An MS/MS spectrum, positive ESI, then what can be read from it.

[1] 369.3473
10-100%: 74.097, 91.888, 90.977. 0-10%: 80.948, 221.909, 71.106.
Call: Tentative composition C22H45N2O2+. Observed at 329 s.
Peaks: 74.097 C4H12N+

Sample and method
MS platform: Q Exactive
Study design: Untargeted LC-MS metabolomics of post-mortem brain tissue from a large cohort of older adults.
Run type: blank
Project: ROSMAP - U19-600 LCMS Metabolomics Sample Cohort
